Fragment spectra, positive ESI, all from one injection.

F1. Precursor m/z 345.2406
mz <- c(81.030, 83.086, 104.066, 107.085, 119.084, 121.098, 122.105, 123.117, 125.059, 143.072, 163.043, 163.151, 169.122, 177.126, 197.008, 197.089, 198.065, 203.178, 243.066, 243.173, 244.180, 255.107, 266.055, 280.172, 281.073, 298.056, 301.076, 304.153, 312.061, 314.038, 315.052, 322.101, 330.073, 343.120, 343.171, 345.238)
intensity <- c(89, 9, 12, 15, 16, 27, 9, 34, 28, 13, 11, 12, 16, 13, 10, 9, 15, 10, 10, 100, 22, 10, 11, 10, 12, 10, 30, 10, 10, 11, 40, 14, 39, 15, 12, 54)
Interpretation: Ion formula probably C20H34NaO3+. RT 5.1 min.

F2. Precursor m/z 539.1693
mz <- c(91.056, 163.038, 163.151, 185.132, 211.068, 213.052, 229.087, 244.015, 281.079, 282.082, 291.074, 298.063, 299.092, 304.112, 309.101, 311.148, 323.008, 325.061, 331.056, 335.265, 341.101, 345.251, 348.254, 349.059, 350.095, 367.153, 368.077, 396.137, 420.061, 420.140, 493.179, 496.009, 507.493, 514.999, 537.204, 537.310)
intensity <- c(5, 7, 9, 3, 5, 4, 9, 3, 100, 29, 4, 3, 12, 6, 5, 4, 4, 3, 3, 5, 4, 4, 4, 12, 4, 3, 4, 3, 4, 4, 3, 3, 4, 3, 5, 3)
label <- c(NA, "C9H7O3+", NA, NA, NA, NA, NA, NA, NA, NA, NA, NA, "C17H15O5+", NA, NA, NA, NA, NA, NA, NA, NA, NA, NA, NA, NA, NA, NA, NA, NA, NA, NA, NA, NA, NA, NA, NA)
Interpretation: Ion formula probably C30H28NaO8+. (p = 0.81). RT 5.1 min.

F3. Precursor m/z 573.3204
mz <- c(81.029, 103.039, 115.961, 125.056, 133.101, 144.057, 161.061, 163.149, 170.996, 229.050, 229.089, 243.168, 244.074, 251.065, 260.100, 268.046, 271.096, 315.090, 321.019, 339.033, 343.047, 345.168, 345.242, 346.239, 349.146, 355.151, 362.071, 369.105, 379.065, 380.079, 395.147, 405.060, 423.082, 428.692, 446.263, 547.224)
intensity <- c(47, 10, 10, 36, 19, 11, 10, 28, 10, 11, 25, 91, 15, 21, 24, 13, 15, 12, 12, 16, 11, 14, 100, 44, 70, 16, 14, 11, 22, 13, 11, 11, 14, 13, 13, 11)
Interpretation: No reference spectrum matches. No confident formula. By mass alone: 133.101 C10H13+, 103.039 C4H7O3+. RT 5.1 min.

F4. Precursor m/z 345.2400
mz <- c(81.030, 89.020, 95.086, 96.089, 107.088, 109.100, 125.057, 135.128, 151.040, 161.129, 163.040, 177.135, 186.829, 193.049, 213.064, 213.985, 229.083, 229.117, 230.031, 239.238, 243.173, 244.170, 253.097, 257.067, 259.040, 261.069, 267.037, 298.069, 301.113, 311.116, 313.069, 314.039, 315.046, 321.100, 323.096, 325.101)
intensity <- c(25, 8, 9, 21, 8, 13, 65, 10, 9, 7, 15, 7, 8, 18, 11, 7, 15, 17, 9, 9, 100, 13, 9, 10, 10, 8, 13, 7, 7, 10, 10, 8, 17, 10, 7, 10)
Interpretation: Ion formula probably C20H34NaO3+. RT 5.1 min.

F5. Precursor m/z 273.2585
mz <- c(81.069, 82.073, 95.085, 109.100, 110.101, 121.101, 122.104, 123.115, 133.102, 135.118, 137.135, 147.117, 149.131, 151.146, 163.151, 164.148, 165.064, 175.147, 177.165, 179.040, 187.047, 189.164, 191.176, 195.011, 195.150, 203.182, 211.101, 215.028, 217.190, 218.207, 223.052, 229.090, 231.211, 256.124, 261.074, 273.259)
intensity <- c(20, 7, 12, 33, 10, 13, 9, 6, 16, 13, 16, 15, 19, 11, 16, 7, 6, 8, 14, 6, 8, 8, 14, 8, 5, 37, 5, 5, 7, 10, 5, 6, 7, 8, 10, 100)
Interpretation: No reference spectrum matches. No confident formula. Mass differences fit C3H6 to 231.211. By mass alone: 147.117 C11H15+, 133.102 C10H13+, 121.101 C9H13+, 109.100 C8H13+, 95.085 C7H11+, 81.069 C6H9+. RT 5.2 min.

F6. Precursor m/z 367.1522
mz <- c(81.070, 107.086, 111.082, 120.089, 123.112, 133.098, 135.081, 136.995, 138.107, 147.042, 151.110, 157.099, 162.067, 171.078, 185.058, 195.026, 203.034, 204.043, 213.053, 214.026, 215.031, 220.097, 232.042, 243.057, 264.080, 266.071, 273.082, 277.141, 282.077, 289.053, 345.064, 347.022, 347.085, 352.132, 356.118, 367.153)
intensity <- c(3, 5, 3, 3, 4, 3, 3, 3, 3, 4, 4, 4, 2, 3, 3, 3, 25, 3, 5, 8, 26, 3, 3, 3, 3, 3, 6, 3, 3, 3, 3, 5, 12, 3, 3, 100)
label <- c("C6H9+", "C8H11+", NA, NA, NA, NA, NA, NA, NA, "C7H8NaO2+", NA, NA, NA, "C10H12NaO+", NA, "C7H8NaO5+", "C11H7O4+", NA, "C11H10NaO3+", NA, "C10H8NaO4+", NA, NA, NA, NA, NA, NA, NA, NA, NA, NA, NA, NA, NA, NA, "precursor")
Interpretation: Ion formula probably C20H24NaO5+. (p = 0.88). RT 5.2 min.

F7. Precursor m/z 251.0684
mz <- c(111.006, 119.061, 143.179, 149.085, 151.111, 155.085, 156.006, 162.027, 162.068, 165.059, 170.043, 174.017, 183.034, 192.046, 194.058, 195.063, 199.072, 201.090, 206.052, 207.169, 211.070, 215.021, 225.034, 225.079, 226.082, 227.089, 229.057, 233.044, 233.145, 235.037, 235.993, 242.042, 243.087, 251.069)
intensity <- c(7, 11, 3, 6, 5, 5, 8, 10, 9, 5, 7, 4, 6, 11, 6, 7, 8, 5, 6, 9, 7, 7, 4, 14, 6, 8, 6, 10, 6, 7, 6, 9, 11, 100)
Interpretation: Composition C14H12NaO3+; not identified further. This ion alone may not settle the call. RT 5.2 min.

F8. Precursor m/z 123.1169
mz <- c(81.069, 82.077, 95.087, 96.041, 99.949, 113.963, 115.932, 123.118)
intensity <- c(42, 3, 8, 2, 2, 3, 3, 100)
label <- c("C6H9+ (C3H6 lost)", NA, NA, NA, NA, NA, NA, "precursor")
Interpretation: Composition C9H15+; not identified further. A better scan would help confirm this. (p = 0.98). RT 5.2 min.

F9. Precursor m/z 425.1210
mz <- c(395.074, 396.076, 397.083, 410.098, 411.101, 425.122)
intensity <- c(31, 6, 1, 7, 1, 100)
label <- c("C19H16NaO8+ (C2H6 lost)", NA, NA, "C20H19NaO8+•", NA, "precursor")
Interpretation: [M+Na]+ of C21H22O8, probably Nobiletin, COc1ccc(-c2cc(=O)c3c(OC)c(OC)c(OC)c(OC)c3o2)cc1OC. Class: Flavonoids. (p = 0.72). RT 5.2 min.
Candidates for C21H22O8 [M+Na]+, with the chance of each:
  72% Nobiletin, COc1ccc(-c2cc(=O)c3c(OC)c(OC)c(OC)c(OC)c3o2)cc1OC
  28% something else

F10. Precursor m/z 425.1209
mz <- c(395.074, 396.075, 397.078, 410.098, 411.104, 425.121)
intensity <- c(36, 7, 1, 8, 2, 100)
label <- c("C19H16NaO8+ (C2H6 lost)", NA, NA, "C20H19NaO8+•", NA, "precursor")
Interpretation: [M+Na]+ of C21H22O8, probably Nobiletin, COc1ccc(-c2cc(=O)c3c(OC)c(OC)c(OC)c(OC)c3o2)cc1OC. Class: Flavonoids. (p = 0.72). RT 5.2 min.
Candidates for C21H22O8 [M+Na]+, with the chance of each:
  72% Nobiletin, COc1ccc(-c2cc(=O)c3c(OC)c(OC)c(OC)c(OC)c3o2)cc1OC
  28% something else

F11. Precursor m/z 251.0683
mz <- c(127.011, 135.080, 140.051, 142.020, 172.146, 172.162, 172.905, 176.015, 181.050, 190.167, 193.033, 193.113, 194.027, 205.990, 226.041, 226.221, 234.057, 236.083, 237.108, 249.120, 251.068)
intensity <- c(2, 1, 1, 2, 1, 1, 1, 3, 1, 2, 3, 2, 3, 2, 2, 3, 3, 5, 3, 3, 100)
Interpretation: Composition C14H12NaO3+; not identified further. This ion alone may not settle the call. RT 5.3 min.

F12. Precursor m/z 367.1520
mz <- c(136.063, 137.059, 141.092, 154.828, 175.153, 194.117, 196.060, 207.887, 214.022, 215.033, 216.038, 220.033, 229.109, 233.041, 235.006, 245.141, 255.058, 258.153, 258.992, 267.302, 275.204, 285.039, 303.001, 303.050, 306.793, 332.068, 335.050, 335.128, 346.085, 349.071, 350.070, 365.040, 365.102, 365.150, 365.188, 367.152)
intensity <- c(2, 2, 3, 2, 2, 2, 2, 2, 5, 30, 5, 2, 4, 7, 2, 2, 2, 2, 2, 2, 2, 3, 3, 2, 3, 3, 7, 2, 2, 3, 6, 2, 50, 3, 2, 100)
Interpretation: Ion formula probably C20H24NaO5+. RT 5.3 min.

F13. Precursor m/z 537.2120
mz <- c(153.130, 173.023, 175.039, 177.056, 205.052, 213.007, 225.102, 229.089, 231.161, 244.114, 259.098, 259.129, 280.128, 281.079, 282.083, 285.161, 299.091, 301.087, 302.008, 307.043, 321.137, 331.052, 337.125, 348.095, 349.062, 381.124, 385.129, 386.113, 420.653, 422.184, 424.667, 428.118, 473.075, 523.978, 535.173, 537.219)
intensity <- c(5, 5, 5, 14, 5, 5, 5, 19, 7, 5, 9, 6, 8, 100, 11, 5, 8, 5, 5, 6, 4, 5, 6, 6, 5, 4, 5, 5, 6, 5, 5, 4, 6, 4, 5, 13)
label <- c(NA, NA, "C10H7O3+", NA, NA, NA, NA, NA, NA, NA, NA, "C14H20NaO3+", NA, NA, NA, NA, "C17H15O5+", NA, NA, NA, NA, NA, "C15H22NaO7+", NA, NA, NA, "C21H21O7+", NA, NA, NA, NA, NA, NA, NA, NA, NA)
Interpretation: Ion formula probably C28H34NaO9+. A better scan would help confirm this. (p = 0.76). RT 5.3 min.

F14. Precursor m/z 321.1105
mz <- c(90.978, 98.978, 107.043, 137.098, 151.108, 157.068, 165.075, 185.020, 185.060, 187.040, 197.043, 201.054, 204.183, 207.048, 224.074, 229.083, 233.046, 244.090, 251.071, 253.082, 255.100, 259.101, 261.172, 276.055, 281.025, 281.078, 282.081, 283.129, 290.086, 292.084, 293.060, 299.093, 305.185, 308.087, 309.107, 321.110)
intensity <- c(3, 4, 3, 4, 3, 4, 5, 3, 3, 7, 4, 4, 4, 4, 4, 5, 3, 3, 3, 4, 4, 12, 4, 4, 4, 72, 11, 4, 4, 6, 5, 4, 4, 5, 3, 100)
label <- c(NA, NA, NA, NA, NA, NA, NA, "C9H6NaO3+", "C12H9O2+", "C11H7O3+", NA, "C12H9O3+", NA, NA, NA, "C12H14NaO3+ (C6H4O lost)", NA, NA, NA, NA, "C14H16NaO3+ (C4H2O lost)", NA, NA, NA, NA, "C15H14NaO4+ (C3H4 lost)", NA, NA, NA, NA, NA, NA, NA, NA, NA, "precursor")
Interpretation: Ion formula probably C18H18NaO4+. A better scan would help confirm this. (p = 0.72). RT 5.3 min.

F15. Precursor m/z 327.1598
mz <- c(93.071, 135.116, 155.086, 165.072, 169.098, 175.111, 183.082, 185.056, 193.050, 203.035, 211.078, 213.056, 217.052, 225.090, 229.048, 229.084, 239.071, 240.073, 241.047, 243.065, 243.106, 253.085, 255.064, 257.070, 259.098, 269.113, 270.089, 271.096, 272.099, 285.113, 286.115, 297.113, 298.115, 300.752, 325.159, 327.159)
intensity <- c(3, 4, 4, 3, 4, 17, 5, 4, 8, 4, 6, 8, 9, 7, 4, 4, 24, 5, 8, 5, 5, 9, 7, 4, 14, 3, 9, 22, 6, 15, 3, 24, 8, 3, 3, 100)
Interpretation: Likely formula C20H22O4 ([M+H]+, ion C20H23O4+). RT 5.3 min.

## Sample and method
Source: Citrus sinensis
Instrument: maXis 4G
Preparation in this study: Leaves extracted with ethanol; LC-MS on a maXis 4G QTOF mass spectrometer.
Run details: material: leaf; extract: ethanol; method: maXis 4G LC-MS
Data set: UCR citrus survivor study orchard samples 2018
